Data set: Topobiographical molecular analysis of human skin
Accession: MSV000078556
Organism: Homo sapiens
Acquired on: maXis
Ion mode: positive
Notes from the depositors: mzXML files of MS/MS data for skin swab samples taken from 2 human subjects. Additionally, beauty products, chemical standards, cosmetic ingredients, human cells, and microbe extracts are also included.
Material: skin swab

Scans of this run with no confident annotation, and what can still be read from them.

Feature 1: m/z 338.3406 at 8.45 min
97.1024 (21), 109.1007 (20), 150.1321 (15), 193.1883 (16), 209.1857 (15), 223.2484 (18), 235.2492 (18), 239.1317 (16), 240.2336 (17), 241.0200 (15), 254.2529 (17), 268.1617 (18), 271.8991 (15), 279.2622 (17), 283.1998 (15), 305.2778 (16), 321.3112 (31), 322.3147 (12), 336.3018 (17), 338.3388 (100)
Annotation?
The ion is C22H44NO+. This scan alone may not settle the call.

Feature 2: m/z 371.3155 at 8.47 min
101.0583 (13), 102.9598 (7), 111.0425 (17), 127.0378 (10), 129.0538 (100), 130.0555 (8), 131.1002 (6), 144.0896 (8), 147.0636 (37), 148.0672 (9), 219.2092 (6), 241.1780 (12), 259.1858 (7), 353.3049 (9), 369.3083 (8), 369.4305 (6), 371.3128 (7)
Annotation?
Tentatively Di(2-ethylhexyl) adipate, CCCCC(CC)COC(=O)CCCCC(=O)OCC(CC)CCCC (C22H42O4, [M+H]+). Class: Fatty Acyls. (p = 0.69).
Peaks:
- 101.0583 C5H9O2+
- 111.0425 C6H7O2+
- 127.0378 C6H7O3+
- 129.0538 C6H9O3+
- 147.0636 C6H11O4+
- 241.1780 C14H25O3+
- 353.3049 C22H41O3+
Ranked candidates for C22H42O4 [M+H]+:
- Di(2-ethylhexyl) adipate, CCCCC(CC)COC(=O)CCCCC(=O)OCC(CC)CCCC: 69%
- bis(2,2,4-trimethylpentyl) hexanedioate, CC(C)CC(C)(C)COC(=O)CCCCC(=O)OCC(C)(C)CC(C)C: 5%
- Dioctyl adipate, CCCCCCCCOC(=O)CCCCC(=O)OCCCCCCCC: 4%
- something else: 22%

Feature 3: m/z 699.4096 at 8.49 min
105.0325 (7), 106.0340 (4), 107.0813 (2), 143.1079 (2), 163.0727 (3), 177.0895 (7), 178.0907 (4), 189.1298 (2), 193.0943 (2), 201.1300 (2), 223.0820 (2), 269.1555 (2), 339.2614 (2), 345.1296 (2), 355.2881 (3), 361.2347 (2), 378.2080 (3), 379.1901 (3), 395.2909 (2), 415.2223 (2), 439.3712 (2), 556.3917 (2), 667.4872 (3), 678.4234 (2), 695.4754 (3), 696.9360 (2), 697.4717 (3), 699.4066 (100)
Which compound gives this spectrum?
Best ion formula, uncertain: C38H60NaO10+. This ion alone may not settle the call.

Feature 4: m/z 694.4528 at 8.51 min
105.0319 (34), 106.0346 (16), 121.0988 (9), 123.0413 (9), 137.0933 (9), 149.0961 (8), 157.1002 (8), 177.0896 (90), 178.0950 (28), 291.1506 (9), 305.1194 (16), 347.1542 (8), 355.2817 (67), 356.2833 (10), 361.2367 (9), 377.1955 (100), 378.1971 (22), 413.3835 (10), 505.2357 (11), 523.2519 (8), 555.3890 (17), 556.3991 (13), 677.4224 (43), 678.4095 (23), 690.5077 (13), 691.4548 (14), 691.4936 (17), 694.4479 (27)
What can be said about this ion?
Best ion formula, uncertain: C38H64NO10+. (p = 0.75).
Peaks:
- 105.0319 C7H5O+
- 121.0988 C9H13+
- 149.0961 C10H13O+
- 157.1002 C12H13+
- 177.0896 C11H13O2+
- 305.1194 C13H21O8+
- 355.2817 C21H39O4+
- 361.2367 C22H33O4+
- 377.1955 C21H29O6+
- 523.2519 C27H39O10+
- 555.3890 C31H55O8+
- 677.4224 C38H61O10+
- 678.4095 C37H60NO10+
- 694.4479 C38H64NO10+ (precursor)

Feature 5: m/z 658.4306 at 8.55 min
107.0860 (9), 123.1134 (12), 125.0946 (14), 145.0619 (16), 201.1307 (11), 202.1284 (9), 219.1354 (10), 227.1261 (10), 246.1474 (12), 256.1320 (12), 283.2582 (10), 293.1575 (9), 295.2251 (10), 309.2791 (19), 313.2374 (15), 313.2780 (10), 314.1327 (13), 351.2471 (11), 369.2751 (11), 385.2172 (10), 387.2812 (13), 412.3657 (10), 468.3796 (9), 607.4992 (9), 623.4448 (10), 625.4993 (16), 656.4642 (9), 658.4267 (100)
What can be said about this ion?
Best ion formula, uncertain: C36H61NNaO8+. This ion alone may not settle the call. (p = 0.61).
Peaks:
- 107.0860 C8H11+
- 145.0619 C8H10NaO+
- 283.2582 C18H35O2+
- 293.1575 C13H25O7+
- 309.2791 C20H37O2+
- 313.2374 C18H33O4+
- 314.1327 C16H21NNaO4+
- 387.2812 C23H40NaO3+
- 658.4267 C36H61NNaO8+ (precursor)

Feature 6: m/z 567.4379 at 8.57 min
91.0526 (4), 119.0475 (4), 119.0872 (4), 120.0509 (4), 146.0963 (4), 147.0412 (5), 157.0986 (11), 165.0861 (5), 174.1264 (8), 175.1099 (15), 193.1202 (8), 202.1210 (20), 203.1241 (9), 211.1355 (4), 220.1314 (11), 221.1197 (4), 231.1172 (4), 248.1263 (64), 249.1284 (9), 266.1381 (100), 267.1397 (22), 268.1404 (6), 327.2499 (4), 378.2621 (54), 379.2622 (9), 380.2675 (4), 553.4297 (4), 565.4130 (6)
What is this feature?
Best ion formula, uncertain: C32H59N2O6+. This scan alone may not settle the call. (p = 0.70).
Peaks:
- 91.0526 C7H7+
- 119.0475 C8H7O+
- 146.0963 C10H12N+
- 157.0986 C12H13+
- 165.0861 C5H13N2O4+
- 174.1264 C12H16N+
- 175.1099 C12H15O+
- 193.1202 C12H17O2+
- 202.1210 C13H16NO+
- 220.1314 C13H18NO2+
- 231.1172 C18H15+
- 248.1263 C14H18NO3+
- 266.1381 C14H20NO4+
- 378.2621 C22H36NO4+

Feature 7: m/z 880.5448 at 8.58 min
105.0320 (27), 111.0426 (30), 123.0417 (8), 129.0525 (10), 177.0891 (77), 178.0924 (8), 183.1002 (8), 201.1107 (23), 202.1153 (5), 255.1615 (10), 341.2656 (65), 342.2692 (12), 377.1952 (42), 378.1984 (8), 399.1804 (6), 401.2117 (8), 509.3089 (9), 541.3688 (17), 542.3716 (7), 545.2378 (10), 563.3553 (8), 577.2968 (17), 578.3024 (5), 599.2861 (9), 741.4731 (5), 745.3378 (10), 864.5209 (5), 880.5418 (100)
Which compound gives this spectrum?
Likely formula C47H74O14 ([M+NH4]+, ion C47H78NO14+). (p = 0.82).
Peaks:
- 105.0320 C7H5O+
- 111.0426 C6H7O2+
- 123.0417 C7H7O2+
- 129.0525 C6H9O3+
- 177.0891 C11H13O2+
- 183.1002 C10H15O3+
- 201.1107 C10H17O4+
- 341.2656 C20H37O4+
- 377.1952 C21H29O6+
- 509.3089 C28H45O8+
- 541.3688 C30H53O8+
- 563.3553 C32H51O8+
- 577.2968 C31H45O10+
- 741.4731 C40H69O12+
- 880.5418 C47H78NO14+ (precursor)

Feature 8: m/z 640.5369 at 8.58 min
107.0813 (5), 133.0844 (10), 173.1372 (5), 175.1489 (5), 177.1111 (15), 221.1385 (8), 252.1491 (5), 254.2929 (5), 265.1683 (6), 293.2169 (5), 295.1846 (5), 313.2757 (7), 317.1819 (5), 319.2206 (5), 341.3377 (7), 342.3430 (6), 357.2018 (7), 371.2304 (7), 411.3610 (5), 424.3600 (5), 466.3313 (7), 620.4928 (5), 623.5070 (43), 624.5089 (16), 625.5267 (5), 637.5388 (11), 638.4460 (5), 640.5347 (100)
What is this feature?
Best ion formula, uncertain: C34H74NO9+. This scan alone may not settle the call.

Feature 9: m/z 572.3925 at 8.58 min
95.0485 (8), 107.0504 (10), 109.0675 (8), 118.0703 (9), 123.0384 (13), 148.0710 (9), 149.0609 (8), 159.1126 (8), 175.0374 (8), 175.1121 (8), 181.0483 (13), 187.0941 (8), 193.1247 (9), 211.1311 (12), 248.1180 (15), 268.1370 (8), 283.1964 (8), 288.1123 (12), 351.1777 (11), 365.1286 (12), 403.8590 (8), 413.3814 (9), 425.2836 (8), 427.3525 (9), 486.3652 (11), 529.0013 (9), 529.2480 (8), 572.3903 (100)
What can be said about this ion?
Best ion formula, uncertain: C32H55NNaO6+. This ion alone may not settle the call. (p = 0.63).
Peaks:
- 95.0485 C6H7O+
- 107.0504 C7H7O+
- 148.0710 C7H11NNaO+
- 175.1121 C12H15O+
- 181.0483 C9H9O4+
- 572.3903 C32H55NNaO6+ (precursor)

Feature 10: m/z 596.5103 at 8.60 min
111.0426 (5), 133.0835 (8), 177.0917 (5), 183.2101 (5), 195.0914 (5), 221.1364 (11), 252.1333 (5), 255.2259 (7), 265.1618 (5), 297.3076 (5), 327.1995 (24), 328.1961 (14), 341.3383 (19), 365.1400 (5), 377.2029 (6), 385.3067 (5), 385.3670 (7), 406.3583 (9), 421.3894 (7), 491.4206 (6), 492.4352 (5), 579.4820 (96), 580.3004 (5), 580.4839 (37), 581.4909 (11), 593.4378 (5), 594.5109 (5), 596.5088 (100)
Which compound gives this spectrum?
Likely formula C32H66O8 ([M+NH4]+, ion C32H70NO8+). Class: Organooxygen compounds. This scan alone may not settle the call. (p = 0.89).
Peaks:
- 111.0426 C6H7O2+
- 177.0917 C11H13O2+
- 183.2101 C13H27+
- 265.1618 C12H25O6+
- 327.1995 C14H31O8+
- 328.1961 C13H30NO8+
- 492.4352 C31H58NO3+
- 579.4820 C32H67O8+
- 596.5088 C32H70NO8+ (precursor)
Ranked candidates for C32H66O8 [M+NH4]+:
- CCCCCCCCCCCCCCCCCCOCCOCCOCCOCCOCCOCCOCCO: 38%
- something else: 62%

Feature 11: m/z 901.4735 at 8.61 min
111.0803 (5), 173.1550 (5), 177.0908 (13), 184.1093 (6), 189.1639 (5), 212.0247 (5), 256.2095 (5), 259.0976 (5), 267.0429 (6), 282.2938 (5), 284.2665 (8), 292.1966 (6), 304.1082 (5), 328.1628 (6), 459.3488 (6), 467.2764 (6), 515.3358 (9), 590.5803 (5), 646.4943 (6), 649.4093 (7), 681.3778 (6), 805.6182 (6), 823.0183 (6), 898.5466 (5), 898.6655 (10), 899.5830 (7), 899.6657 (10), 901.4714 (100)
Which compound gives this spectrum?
Likely formula C47H74O14 ([M+K]+, ion C47H74KO14+). This ion alone may not settle the call. (p = 0.74).
Peaks:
- 111.0803 C7H11O+
- 177.0908 C11H13O2+
- 189.1639 C14H21+
- 259.0976 C15H15O4+
- 459.3488 C29H47O4+
- 901.4714 C47H74KO14+ (precursor)

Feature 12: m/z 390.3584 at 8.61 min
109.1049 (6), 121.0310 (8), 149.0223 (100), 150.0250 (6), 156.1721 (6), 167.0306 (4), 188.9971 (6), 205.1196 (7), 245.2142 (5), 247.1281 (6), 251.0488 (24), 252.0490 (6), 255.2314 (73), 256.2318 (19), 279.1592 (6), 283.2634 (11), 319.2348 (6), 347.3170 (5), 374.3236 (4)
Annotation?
The ion is C22H48NO4+. This scan alone may not settle the call. Some main peaks are unassigned, so the spectrum may be mixed.

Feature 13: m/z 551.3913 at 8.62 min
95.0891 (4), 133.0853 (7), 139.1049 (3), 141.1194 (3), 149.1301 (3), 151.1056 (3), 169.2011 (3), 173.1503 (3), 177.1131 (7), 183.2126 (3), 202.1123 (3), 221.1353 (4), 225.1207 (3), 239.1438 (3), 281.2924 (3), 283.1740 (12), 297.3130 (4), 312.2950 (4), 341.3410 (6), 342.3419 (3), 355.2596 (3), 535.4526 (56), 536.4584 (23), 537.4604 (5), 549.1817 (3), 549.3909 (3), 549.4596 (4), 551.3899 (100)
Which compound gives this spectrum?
The ion is C30H56NaO7+. This ion alone may not settle the call.

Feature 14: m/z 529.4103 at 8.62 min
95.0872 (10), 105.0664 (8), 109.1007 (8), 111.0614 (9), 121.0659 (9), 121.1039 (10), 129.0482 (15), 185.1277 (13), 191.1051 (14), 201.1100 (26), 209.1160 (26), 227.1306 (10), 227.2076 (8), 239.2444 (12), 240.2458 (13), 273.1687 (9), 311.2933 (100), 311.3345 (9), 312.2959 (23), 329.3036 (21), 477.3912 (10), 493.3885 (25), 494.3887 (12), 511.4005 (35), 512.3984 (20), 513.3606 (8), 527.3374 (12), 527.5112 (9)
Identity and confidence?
Best ion formula, uncertain: C30H57O7+. (p = 0.58).
Peaks:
- 109.1007 C8H13+
- 121.0659 C8H9O+
- 191.1051 C12H15O2+
- 201.1100 C10H17O4+
- 209.1160 C12H17O3+
- 273.1687 C14H25O5+
- 311.2933 C20H39O2+
- 329.3036 C20H41O3+
- 493.3885 C30H53O5+
- 511.4005 C30H55O6+
Ranked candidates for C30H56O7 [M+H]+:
- Cryptocaryol A, CCCCCCCCCCCCCCCC(O)CC(O)CC(O)CC(O)CC(O)CC1CC=CC(=O)O1: 38%
- C=C(C)C(=O)OCCOCCOCCOCCOC(=O)CCCCCCCCCCCCCCCCC: 3%
- something else: 59%

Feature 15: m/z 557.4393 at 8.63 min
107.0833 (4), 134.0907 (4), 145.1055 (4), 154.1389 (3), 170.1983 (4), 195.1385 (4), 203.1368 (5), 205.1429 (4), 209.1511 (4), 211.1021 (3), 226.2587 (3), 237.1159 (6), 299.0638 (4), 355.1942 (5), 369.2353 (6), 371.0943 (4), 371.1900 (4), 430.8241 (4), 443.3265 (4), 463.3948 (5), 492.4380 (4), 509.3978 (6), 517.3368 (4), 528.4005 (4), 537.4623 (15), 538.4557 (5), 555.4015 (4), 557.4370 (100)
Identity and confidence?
The ion is C30H62NaO7+. This ion alone may not settle the call.

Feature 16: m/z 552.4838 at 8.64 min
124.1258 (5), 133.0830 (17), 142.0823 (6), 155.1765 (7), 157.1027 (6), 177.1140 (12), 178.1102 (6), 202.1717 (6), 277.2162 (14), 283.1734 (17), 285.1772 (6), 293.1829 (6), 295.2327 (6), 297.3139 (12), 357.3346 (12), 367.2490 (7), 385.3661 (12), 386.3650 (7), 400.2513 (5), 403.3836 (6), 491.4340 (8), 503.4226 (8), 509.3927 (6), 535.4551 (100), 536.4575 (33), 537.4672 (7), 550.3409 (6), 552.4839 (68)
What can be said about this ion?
Likely formula C30H62O7 ([M+NH4]+, ion C30H66NO7+). Class: Organooxygen compounds. This scan alone may not settle the call. (p = 0.87).
Peaks:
- 277.2162 C18H29O2+
- 283.1734 C12H27O7+
- 297.3139 C20H41O+
- 503.4226 C29H59O6+
- 535.4551 C30H63O7+
- 552.4839 C30H66NO7+ (precursor)
Ranked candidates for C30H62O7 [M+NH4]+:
- CCCCCCCCCCCCCCCCCCOCCOCCOCCOCCOCCOCCO: 39%
- something else: 61%

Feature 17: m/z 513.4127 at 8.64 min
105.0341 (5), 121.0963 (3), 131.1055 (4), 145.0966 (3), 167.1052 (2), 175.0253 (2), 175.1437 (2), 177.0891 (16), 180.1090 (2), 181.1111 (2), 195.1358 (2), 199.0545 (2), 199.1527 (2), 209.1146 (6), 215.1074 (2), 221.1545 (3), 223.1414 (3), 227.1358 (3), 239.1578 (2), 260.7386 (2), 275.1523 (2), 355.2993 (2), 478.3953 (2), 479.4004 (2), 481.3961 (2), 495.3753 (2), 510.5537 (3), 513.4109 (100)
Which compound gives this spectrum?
The ion is C28H58NaO6+. This ion alone may not settle the call.

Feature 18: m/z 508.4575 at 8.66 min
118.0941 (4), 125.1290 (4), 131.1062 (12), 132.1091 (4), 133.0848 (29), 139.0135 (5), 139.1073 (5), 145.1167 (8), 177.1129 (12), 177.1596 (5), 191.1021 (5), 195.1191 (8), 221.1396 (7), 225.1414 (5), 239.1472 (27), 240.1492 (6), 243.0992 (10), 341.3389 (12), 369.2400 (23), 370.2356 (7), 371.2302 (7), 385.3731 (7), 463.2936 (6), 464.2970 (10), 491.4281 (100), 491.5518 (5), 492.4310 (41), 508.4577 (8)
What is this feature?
Likely formula C28H58O6 ([M+NH4]+, ion C28H62NO6+). Class: Organooxygen compounds. This scan alone may not settle the call. (p = 0.89).
Peaks:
- 131.1062 C7H15O2+
- 239.1472 C10H23O6+
- 491.4281 C28H59O6+
- 508.4577 C28H62NO6+ (precursor)
Ranked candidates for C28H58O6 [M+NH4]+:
- 2-[2-[2-[2-(2-octadecoxyethoxy)ethoxy]ethoxy]ethoxy]ethanol, CCCCCCCCCCCCCCCCCCOCCOCCOCCOCCOCCO: 36%
- something else: 64%

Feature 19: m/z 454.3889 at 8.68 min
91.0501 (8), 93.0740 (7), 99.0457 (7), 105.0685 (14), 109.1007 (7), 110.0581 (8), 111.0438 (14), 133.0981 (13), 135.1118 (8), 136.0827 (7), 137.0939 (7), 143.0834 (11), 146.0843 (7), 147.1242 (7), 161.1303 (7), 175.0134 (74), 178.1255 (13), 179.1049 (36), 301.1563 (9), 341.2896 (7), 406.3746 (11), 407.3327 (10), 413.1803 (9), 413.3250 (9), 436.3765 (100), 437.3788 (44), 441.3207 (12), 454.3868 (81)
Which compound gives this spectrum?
Best ion formula, uncertain: C27H52NO4+. (p = 0.60).
Peaks:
- 105.0685 C8H9+
- 109.1007 C8H13+
- 110.0581 C6H8NO+
- 111.0438 C6H7O2+
- 137.0939 C9H13O+
- 143.0834 C11H11+
- 161.1303 C12H17+
- 179.1049 C11H15O2+
- 436.3765 C27H50NO3+
- 454.3868 C27H52NO4+ (precursor)
